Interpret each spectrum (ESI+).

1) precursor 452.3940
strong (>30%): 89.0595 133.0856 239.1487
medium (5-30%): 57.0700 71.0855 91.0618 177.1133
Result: Likely CCCCCCCCCCCCCCOCCOCCOCCOCCOCCO or a close isomer (C24H50O6, [M+NH4]+). tR 527 s.
Chance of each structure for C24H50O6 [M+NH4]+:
- CCCCCCCCCCCCCCOCCOCCOCCOCCOCCO (74%)
- something else (26%)

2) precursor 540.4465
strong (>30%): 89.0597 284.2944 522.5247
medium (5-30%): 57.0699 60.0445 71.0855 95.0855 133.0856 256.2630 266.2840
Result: The ion is C28H62NO8+. A better scan would help confirm this. tR 531 s.

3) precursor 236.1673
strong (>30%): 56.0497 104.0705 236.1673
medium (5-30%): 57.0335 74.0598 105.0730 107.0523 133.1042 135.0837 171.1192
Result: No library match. Tentative formulas, best first: C11H26NO2S+ 0.79. The first would be C11H25NO2S as [M+H]+. By mass alone: 104.0705 C4H10NO2+, 74.0598 C3H8NO+. tR 537 s.

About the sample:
Sample origin: Mus musculus
MS platform: Q Exactive
Study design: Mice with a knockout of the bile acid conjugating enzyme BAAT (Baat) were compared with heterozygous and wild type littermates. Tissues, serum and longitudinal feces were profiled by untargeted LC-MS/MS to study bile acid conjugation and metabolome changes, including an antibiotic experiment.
Run details: genotype: wild type; extract: 70% methanol; material: jejunum
Data set: BAAT knockout mouse metabolome
Tags: Mouse, bile acid, BAAT
